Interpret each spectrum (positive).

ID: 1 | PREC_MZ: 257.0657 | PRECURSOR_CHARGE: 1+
110.071 (15)
119.049 (3)
123.044 (4) <C7H7O2+>
124.069 (8)
125.060 (10) <C7H9O2+>
125.071 (3)
136.076 (24)
138.066 (9)
141.055 (3)
151.039 (6) <C8H7O3+>
153.055 (13) <C8H9O3+>
155.034 (6) <C7H7O4+>
165.054 (5) <C9H9O3+ loss of C2H4O4>
169.050 (21) <C8H9O4+ loss of C3H4O3>
170.058 (100) <C8H10O4+•>
172.952 (4)
179.034 (54) <C9H7O4+ loss of C2H6O3>
181.050 (7) <C9H9O4+ loss of C2H4O3>
182.081 (4)
221.128 (3)
225.040 (17) <C10H9O6+ loss of CH4O>
238.979 (3)
239.103 (3)
239.139 (4)
240.088 (3)
257.066 (11) <precursor>
Annotation: C11H13O7+; most likely C11H12O7 as [M+H]+. No structure assigned. (p = 0.72). Retention time: 0.4 min.

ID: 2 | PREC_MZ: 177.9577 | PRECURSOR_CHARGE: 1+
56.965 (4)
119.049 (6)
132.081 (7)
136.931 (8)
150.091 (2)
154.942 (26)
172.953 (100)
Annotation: Likely inorganic or metal-containing ion. (p = 0.80). Retention time: 0.5 min.

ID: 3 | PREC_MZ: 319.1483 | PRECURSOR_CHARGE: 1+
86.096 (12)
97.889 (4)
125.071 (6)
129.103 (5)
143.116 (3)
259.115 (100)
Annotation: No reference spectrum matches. Tentative formulas, best first: C17H23N2O2S+, score 0.22. Low-mass fragments fit 129.103 C6H13N2O+, 86.096 C5H12N+. Retention time: 0.6 min.

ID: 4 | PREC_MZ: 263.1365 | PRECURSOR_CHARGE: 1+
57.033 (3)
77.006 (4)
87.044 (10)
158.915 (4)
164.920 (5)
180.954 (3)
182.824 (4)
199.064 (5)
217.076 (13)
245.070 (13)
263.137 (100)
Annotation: Tentative composition C12H20N2NaO3+. This ion alone may not settle the call. Retention time: 0.8 min.

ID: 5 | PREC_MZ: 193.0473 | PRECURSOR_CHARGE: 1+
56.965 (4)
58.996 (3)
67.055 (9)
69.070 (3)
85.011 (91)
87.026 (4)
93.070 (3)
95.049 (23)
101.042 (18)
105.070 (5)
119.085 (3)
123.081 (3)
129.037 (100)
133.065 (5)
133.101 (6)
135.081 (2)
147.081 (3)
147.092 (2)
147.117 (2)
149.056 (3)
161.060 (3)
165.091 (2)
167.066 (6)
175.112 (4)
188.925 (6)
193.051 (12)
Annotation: The ion is C8H10NaO4+. This ion alone may not settle the call. Much of the strong signal is not assigned to this ion. Retention time: 0.8 min.

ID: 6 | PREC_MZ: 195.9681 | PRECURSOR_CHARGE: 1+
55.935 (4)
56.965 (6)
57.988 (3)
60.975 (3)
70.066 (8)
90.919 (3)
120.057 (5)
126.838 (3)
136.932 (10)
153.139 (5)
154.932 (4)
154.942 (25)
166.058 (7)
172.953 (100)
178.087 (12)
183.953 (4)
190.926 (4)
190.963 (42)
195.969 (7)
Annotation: Likely inorganic or metal-containing ion. (p = 0.80). Retention time: 0.8 min.

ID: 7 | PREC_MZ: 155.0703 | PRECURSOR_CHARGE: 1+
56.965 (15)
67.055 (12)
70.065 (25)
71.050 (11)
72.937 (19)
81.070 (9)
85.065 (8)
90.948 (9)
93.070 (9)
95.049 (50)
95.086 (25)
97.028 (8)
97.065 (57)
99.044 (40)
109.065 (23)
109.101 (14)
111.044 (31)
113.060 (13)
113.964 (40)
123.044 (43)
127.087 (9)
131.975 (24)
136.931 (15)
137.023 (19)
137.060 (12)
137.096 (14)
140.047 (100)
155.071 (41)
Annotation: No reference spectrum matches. No formula scored well. Neutral losses: CH4O to 123.044, C2H2O to 113.060, CH2O2 to 109.065, C2H4O2 to 95.049. Low-mass fragments fit 123.044 C7H7O2+, 113.060 C6H9O2+, 111.044 C6H7O2+, 109.065 C7H9O+, 99.044 C5H7O2+, 97.065 C6H9O+, 97.028 C5H5O2+, 95.086 C7H11+, 95.049 C6H7O+, 93.070 C7H9+, 85.065 C5H9O+, 81.070 C6H9+, 71.050 C4H7O+, 67.055 C5H7+. Retention time: 0.9 min.

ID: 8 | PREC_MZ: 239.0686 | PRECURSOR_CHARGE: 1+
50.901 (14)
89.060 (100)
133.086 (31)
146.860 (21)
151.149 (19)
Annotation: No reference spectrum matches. No formula scored well. Low-mass fragments fit 133.086 C6H13O3+, 89.060 C4H9O2+. Retention time: 1.2 min.

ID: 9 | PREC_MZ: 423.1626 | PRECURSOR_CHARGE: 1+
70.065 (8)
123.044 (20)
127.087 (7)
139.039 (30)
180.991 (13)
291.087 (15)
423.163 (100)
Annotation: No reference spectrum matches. No formula scored well. Low-mass fragments fit 139.039 C7H7O3+, 127.087 C6H11N2O+, 123.044 C7H7O2+, 70.065 C4H8N+. Retention time: 1.6 min.

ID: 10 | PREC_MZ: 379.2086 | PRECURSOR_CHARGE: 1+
60.056 (3)
70.066 (19) <C4H8N+>
75.056 (6) <C2H7N2O+>
95.060 (5) <C5H7N2+>
100.051 (5) <C3H6N3O+>
112.087 (7) <C5H10N3+>
113.071 (5) <C5H9N2O+>
115.087 (8) <C5H11N2O+>
116.071 (6) <C5H10NO2+>
120.081 (13) <C8H10N+>
127.087 (4) <C6H11N2O+>
138.066 (4)
140.082 (14) <C6H10N3O+>
152.082 (6) <C7H10N3O+>
155.082 (4) <C7H11N2O2+>
158.093 (4) <C6H12N3O2+>
166.086 (7) <C9H12NO2+>
172.108 (7) <C7H14N3O2+>
173.092 (4)
175.118 (3)
197.104 (29) <C8H13N4O2+>
214.130 (13) <C8H16N5O2+>
215.114 (9) <C8H15N4O3+>
232.141 (100) <C8H18N5O3+>
305.160 (8)
344.173 (4)
362.184 (3)
379.210 (91) <precursor>
Annotation: [M+H]+ of C17H26N6O4; a weak lead is Gly-Arg-Phe, NCC(=O)NC(CCCN=C(N)N)C(=O)NC(Cc1ccccc1)C(=O)O or something close to it. Likely class: Polypeptides. (p = 0.50). Retention time: 2.1 min.
Chance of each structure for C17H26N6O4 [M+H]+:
- Gly-Arg-Phe, NCC(=O)NC(CCCN=C(N)N)C(=O)NC(Cc1ccccc1)C(=O)O 0.50
- other 0.50

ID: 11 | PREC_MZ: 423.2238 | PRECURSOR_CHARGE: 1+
70.066 (8) <C4H8N+>
84.044 (2)
86.097 (4)
125.060 (3)
136.076 (100) <C8H10NO+>
147.044 (6) <C9H7O2+>
151.039 (6) <C8H7O3+>
180.989 (3)
181.097 (34) <C9H13N2O2+>
197.080 (3)
197.128 (3)
202.086 (3)
233.293 (2)
242.150 (9) <C11H20N3O3+>
243.134 (6) <C11H19N2O4+>
258.077 (3)
260.161 (3)
275.102 (8) <C14H15N2O4+>
292.129 (19) <C14H18N3O4+>
302.258 (2)
391.196 (2)
Annotation: [M+H]+ of C20H30N4O6; a weak lead is Tyr-Gln-Leu, CC(C)CC(NC(=O)C(CCC(N)=O)NC(=O)C(N)Cc1ccc(O)cc1)C(=O)O or something close to it. Likely class: Carboxylic acids and derivatives. (p = 0.52). Retention time: 2.4 min.
Chance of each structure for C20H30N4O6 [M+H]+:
- Tyr-Gln-Leu, CC(C)CC(NC(=O)C(CCC(N)=O)NC(=O)C(N)Cc1ccc(O)cc1)C(=O)O 0.34
- Tyr-Gln-Ile, CCC(C)C(NC(=O)C(CCC(N)=O)NC(=O)C(N)Cc1ccc(O)cc1)C(=O)O 0.11
- other 0.55

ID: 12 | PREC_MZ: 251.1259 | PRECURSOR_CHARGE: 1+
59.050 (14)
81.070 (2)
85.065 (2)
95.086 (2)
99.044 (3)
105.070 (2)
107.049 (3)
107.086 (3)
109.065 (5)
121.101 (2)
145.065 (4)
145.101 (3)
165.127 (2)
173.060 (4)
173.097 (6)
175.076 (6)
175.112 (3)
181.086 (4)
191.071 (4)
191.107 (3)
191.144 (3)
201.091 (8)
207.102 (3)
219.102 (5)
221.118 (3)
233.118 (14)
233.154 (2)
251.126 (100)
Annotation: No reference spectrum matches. No formula scored well. Low-mass fragments fit 165.127 C11H17O+, 121.101 C9H13+, 109.065 C7H9O+, 107.086 C8H11+, 99.044 C5H7O2+, 95.086 C7H11+, 85.065 C5H9O+, 81.070 C6H9+, 59.050 C3H7O+. Retention time: 2.7 min.

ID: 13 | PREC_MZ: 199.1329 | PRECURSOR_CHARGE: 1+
57.034 (43) <C3H5O+>
67.055 (12) <C5H7+>
69.070 (13) <C5H9+>
71.049 (17) <C4H7O+>
79.054 (32) <C6H7+>
81.070 (17) <C6H9+>
85.029 (30) <C4H5O2+>
85.065 (25) <C5H9O+>
93.070 (42) <C7H9+>
95.049 (28) <C6H7O+>
95.086 (14) <C7H11+>
97.065 (13) <C6H9O+>
99.044 (14) <C5H7O2+>
107.086 (25) <C8H11+ loss of C3H8O3>
119.086 (22) <C9H11+ loss of C2H8O3>
121.101 (80) <C9H13+ loss of C2H6O3>
123.044 (14)
123.080 (14) <C8H11O+ loss of C3H8O2>
125.096 (15) <C8H13O+ loss of C3H6O2>
135.117 (46) <C10H15+ loss of CH2O2 + H2O>
139.112 (42) <C9H15O+ loss of C2H4O2>
140.047 (100)
145.101 (20) <C11H13+ loss of 3 H2O>
153.127 (68) <C10H17O+ loss of CH2O2>
155.070 (24) <C8H11O3+ loss of C3H8>
163.112 (53) <C11H15O+ loss of 2 H2O>
181.122 (34) <C11H17O2+ loss of H2O>
199.133 (43) <precursor>
Annotation: C11H19O3+; most likely C11H18O3 as [M+H]+. No structure assigned. (p = 0.82). Retention time: 3.0 min.

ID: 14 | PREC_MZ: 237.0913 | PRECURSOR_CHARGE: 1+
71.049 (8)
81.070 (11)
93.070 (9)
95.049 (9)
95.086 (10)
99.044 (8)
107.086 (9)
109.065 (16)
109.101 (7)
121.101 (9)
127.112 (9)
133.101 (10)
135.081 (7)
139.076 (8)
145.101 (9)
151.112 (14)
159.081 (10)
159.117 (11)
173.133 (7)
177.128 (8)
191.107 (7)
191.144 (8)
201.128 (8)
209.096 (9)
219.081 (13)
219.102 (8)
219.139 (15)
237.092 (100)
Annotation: The ion is C16H13O2+. A better scan would help confirm this. Retention time: 3.1 min.

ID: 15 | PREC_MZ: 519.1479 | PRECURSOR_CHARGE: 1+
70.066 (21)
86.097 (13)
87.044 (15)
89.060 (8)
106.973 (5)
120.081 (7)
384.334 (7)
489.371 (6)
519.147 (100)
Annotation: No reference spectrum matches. Tentative formulas, best first: C20H27N2O14+, score 0.14. Low-mass fragments fit 120.081 C8H10N+, 89.060 C4H9O2+, 87.044 C4H7O2+, 86.097 C5H12N+, 70.066 C4H8N+. Retention time: 3.1 min.

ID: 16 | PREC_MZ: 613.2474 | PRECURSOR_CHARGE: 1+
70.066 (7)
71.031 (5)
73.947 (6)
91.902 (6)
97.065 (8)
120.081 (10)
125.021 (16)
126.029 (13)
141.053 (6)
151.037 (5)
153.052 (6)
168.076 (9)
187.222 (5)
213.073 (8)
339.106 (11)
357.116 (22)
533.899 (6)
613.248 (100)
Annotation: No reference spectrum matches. No formula scored well. Low-mass fragments fit 120.081 C8H10N+, 97.065 C6H9O+, 70.066 C4H8N+. Retention time: 3.2 min.

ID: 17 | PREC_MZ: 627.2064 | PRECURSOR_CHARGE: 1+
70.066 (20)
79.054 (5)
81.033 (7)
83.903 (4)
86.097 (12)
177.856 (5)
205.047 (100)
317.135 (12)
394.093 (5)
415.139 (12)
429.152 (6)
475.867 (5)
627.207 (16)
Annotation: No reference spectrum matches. Tentative formulas, best first: C31H32N4NaO9+, score 0.09. Low-mass fragments fit 86.097 C5H12N+, 81.033 C5H5O+, 79.054 C6H7+, 70.066 C4H8N+. Retention time: 3.2 min.

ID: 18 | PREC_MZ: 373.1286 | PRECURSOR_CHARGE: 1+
67.995 (4)
73.065 (4) <C4H9O+>
83.086 (6) <C6H11+>
93.070 (6) <C7H9+>
95.085 (6) <C7H11+>
101.060 (7) <C5H9O2+>
109.101 (5) <C8H13+>
125.060 (5) <C7H9O2+>
125.096 (12) <C8H13O+>
137.098 (4)
143.070 (9) <C7H11O3+>
147.080 (5) <C10H11O+>
174.794 (5)
189.113 (9)
251.071 (17) <C16H11O3+>
259.115 (7)
295.096 (25) <C18H15O4+ loss of C2H6O3>
313.106 (7)
355.228 (6)
373.127 (100) <precursor>
Annotation: C20H21O7+; most likely C20H20O7 as [M+H]+. No structure assigned. A better scan would help confirm this. (p = 0.75). Retention time: 3.4 min.

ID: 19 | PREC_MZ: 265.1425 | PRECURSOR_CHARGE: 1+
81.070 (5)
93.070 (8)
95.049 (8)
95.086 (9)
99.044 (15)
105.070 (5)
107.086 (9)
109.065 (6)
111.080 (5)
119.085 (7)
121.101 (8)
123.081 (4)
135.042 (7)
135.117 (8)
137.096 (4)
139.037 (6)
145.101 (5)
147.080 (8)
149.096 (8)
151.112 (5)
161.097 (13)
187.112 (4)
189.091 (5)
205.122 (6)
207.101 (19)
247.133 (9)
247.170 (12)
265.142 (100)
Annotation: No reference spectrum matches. No formula scored well. Neutral losses: H2O to 247.133, C2H4O2 to 205.122, C6H10O4 to 119.085. Low-mass fragments fit 151.112 C10H15O+, 149.096 C10H13O+, 145.101 C11H13+, 137.096 C9H13O+, 135.117 C10H15+, 123.081 C8H11O+, 121.101 C9H13+, 119.085 C9H11+, 111.080 C7H11O+, 109.065 C7H9O+, 107.086 C8H11+, 105.070 C8H9+, 99.044 C5H7O2+, 95.086 C7H11+, 95.049 C6H7O+, 93.070 C7H9+, 81.070 C6H9+. Retention time: 3.5 min.

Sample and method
Species: Homo sapiens
Instrument: Q Exactive
Extract: methanol-water (4:1)
Clinical group: Staphylococcus aureus device infection
Method: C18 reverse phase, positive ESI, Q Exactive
Treatment: bacteriophage therapy with antibiotics
Material: saliva swab
Title: Bacteriophage
Accession: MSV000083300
